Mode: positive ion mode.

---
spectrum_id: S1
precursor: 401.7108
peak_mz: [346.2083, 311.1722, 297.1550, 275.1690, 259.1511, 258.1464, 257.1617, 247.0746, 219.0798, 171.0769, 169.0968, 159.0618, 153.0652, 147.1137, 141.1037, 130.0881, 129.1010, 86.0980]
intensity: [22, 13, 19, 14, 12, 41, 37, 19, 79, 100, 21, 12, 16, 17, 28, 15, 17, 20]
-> Fragments with one fitting formula: 171.0769 C7H11N2O3+, 147.1137 C6H15N2O2+. RT 181 s.

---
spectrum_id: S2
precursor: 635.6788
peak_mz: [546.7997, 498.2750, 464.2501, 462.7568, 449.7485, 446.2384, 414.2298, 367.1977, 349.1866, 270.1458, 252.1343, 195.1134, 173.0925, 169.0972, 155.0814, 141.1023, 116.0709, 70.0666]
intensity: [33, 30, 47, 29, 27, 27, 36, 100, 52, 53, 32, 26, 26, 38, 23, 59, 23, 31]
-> Fragments with one fitting formula: 173.0925 C7H13N2O3+, 116.0709 C5H10NO2+. RT 213 s.

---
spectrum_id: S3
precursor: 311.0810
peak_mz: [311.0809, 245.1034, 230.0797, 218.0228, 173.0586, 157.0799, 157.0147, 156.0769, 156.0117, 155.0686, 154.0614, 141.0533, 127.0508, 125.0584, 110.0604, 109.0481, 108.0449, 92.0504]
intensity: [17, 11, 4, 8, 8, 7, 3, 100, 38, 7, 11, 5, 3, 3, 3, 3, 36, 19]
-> [M+H]+ of C12H14N4O4S, probably Sulfadimethoxine, COc1cc(NS(=O)(=O)c2ccc(N)cc2)nc(OC)n1. Class: Benzene and substituted derivatives. Estimated probability 0.79. RT 267 s.
Structure candidates for C12H14N4O4S [M+H]+, most likely first: Sulfadimethoxine, COc1cc(NS(=O)(=O)c2ccc(N)cc2)nc(OC)n1 (0.79); sulphamoprine, COc1cc(OC)nc(NS(=O)(=O)c2ccc(N)cc2)n1 (0.09); Sulfadoxine, COc1ncnc(NS(=O)(=O)c2ccc(N)cc2)c1OC (0.05); not listed (0.07)
Peaks: 311.0809 C12H15N4O4S+ precursor; 245.1034 C12H13N4O2+ (loss of H2O2S); 156.0769 C6H10N3O2+ (loss of C6H5NO2S); 156.0117 C6H6NO2S+ (loss of C6H9N3O2); 154.0614 C6H8N3O2+ (loss of C6H7NO2S); 108.0449 C6H6NO+; 92.0504 C6H6N+

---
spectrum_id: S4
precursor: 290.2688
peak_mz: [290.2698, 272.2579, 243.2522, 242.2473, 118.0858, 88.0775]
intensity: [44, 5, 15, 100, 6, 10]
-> Ion formula C16H36NO3+; adduct and structure open. A better scan would help confirm this. RT 354 s.

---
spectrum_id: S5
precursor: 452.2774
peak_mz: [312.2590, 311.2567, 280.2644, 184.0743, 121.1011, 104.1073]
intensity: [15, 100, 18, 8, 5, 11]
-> Ion formula C21H43NO7P+; adduct and structure open. RT 400 s.

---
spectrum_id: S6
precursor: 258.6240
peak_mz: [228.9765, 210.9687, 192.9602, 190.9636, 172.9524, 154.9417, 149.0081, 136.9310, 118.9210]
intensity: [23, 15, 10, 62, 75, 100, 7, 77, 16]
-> Reads as inorganic or metal-containing ion. Estimated probability 0.80. RT 407 s.

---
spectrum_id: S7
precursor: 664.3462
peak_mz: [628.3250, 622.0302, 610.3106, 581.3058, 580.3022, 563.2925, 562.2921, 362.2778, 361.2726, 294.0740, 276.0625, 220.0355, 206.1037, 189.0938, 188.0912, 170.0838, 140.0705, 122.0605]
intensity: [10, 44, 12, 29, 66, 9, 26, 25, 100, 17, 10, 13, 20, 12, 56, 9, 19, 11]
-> C31H55NO12P+; most likely C31H54NO12P as [M+H]+. No structure assigned. RT 407 s.

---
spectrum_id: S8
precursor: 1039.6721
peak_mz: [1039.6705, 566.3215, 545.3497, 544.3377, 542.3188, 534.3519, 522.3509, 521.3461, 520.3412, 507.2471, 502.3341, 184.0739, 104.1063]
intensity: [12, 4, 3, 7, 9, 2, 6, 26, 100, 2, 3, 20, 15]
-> Ion formula probably C52H101N2O14P2+. Much of the strong signal is not assigned to this ion. RT 417 s.

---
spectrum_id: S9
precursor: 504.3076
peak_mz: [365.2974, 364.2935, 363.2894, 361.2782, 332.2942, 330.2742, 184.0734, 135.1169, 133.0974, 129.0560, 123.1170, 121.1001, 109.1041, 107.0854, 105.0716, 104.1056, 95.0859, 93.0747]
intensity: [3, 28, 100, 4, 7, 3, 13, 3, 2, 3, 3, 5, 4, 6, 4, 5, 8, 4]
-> Ion formula C25H47NO7P+; adduct and structure open. RT 421 s.

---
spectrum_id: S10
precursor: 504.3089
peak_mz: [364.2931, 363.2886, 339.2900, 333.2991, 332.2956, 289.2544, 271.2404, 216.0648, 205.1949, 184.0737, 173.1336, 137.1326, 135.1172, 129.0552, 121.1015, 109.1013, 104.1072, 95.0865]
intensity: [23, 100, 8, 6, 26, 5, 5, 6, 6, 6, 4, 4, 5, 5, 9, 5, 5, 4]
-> Ion formula C25H47NO7P+; adduct and structure open. RT 428 s.

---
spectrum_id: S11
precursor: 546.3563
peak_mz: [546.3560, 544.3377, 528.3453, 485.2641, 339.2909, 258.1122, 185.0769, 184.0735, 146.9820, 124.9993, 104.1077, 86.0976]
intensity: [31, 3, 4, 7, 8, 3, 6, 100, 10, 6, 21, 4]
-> Probably LPC 20:3, C28H52NO7P, as [M+H]+. Estimated probability 0.73. RT 431 s.
Peaks: 546.3560 C28H53NO7P+ precursor; 528.3453 C28H51NO6P+ (loss of H2O); 339.2909 C21H39O3+; 184.0735 C5H15NO4P+; 104.1077 C5H14NO+

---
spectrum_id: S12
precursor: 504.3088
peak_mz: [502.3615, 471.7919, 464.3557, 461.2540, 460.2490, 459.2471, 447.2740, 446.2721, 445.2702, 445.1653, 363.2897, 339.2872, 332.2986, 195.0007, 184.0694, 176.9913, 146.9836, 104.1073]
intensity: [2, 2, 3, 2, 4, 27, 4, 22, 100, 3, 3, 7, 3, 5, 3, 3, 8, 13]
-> Ion formula C25H47NO7P+; adduct and structure open. A better scan would help confirm this. RT 436 s.

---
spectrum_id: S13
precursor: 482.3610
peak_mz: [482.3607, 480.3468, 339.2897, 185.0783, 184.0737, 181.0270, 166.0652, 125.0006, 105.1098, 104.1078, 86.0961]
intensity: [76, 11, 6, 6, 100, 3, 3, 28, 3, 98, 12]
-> Probably LPC O-16:0, C24H52NO6P, as [M+H]+. Estimated probability 0.75. RT 439 s.
Peaks: 482.3607 C24H53NO6P+ precursor; 339.2897 C21H39O3+ (loss of C3H14NO3P); 184.0737 C5H15NO4P+; 125.0006 C2H6O4P+; 104.1078 C5H14NO+; 86.0961 C5H12N+

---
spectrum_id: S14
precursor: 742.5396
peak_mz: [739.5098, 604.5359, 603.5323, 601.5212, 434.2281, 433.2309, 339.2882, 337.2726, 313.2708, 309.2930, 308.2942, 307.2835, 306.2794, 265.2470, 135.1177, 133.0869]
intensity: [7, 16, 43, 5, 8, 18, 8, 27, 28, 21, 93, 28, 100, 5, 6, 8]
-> Fragments with one fitting formula: 135.1177 C10H15+, 133.0869 C6H13O3+. RT 488 s.

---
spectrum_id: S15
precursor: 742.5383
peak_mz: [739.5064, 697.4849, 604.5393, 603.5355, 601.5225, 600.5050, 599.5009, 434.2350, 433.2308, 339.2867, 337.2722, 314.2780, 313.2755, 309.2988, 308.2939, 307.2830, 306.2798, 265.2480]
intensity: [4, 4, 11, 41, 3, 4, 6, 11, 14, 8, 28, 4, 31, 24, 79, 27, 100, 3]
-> Ion formula C41H77NO8P+; adduct and structure open. A better scan would help confirm this. RT 499 s.

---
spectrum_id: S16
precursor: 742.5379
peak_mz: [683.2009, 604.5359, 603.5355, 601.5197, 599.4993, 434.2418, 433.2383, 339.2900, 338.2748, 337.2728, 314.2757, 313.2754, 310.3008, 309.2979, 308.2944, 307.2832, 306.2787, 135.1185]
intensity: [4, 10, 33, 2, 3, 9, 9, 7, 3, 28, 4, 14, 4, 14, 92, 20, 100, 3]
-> Ion formula C41H77NO8P+; adduct and structure open. A better scan would help confirm this. RT 503 s.

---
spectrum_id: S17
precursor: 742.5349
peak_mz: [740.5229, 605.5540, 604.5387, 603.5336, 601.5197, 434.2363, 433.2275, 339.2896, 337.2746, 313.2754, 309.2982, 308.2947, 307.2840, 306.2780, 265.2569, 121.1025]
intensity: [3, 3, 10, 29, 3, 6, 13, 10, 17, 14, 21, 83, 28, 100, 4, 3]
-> Ion formula probably C41H77NO8P+. RT 504 s.

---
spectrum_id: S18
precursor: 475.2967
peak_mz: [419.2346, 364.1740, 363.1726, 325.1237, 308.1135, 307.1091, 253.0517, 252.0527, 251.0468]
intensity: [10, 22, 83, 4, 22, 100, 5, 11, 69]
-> C28H44O4P+; most likely C28H43O4P as [M+H]+. No structure assigned. RT 506 s.

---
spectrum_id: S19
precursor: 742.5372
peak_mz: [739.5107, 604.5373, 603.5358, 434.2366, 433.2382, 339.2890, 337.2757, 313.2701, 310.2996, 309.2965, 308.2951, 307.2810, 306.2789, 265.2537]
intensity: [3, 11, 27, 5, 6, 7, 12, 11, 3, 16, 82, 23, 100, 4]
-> Ion formula probably C41H77NO8P+. RT 526 s.

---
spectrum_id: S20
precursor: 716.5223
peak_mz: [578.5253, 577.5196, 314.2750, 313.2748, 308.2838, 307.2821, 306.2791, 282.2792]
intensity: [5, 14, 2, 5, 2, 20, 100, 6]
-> Ion formula C39H75NO8P+; adduct and structure open. RT 528 s.

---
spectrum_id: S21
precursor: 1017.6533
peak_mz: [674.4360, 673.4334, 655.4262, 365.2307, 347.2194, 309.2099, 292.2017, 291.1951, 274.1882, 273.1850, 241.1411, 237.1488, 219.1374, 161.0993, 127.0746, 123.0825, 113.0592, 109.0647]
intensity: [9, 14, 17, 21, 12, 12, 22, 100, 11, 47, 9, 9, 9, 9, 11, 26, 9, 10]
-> No confident match or formula. RT 528 s.

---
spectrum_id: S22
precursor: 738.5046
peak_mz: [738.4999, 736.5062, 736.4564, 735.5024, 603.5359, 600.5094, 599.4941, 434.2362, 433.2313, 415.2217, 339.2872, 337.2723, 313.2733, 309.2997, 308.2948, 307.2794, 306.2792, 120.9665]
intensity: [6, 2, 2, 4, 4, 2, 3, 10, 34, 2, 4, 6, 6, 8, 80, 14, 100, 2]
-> Ion formula C39H74NNaO8P+; adduct and structure open. RT 538 s.

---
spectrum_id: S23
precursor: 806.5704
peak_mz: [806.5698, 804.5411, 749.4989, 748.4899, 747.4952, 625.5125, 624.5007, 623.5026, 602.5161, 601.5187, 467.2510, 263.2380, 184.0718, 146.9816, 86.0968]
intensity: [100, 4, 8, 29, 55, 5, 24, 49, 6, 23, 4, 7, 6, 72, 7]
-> Ion formula probably C44H82NNaO8P+. Class: Glycerophospholipids. Estimated probability 0.74. RT 547 s.
Peaks: 806.5698 C44H82NNaO8P+ precursor; 748.4899 C40H72NNaO8P+ (loss of C4H10); 747.4952 C41H73NaO8P+ (loss of C3H9N); 601.5187 C37H70NaO4+; 263.2380 C18H31O+; 146.9816 C2H5NaO4P+; 86.0968 C5H12N+

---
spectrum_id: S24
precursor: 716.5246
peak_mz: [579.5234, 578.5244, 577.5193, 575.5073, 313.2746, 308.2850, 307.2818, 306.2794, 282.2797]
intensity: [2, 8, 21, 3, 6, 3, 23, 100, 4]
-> C39H75NO8P+; most likely C39H74NO8P as [M+H]+. No structure assigned. Class: Glycerophospholipids. Estimated probability 0.96. RT 560 s.
Structure candidates for C39H74NO8P [M+H]+, most likely first: LNAPE 16:0/N-18:2, CCCCCC=CCC=CCCCCCCCC(=O)NCCOP(=O)(O)OCC(O)COC(=O)CCCCCCCCCCCCCCC (0.30); CCCCCC=CCC=CCCCCCCCC(=O)NCCOP(=O)(O)OCC(COCCCCCCCCCCCCCC)OC(C)=O (0.08); CCCCCC=CCC=CCCCCCCCC(=O)NCCOP(=O)(O)OCC(COCCCCCCCCCCC(C)C)OC(=O)CC (0.04); not listed (0.58)
Peaks: 313.2746 C19H37O3+; 306.2794 C20H36NO+; 282.2797 C18H36NO+

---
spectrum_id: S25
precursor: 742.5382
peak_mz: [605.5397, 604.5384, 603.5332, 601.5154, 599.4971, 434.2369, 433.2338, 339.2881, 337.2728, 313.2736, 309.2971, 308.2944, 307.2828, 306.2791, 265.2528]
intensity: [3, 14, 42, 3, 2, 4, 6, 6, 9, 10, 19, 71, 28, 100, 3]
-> Ion formula C41H77NO8P+; adduct and structure open. A better scan would help confirm this. RT 560 s.

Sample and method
Source given for the study: food metagenome
MS platform: maXis
This injection: setting: solid material, frozen; material: Ham_smoked_or_cured_canned_NS_as_to_fat_eaten; extract: ethanol-water (19:1); method: C18 reverse phase UHPLC, ESI positive, Bruker maXis impact HD
Title: GFOP - Food - Beverage - Data set 1
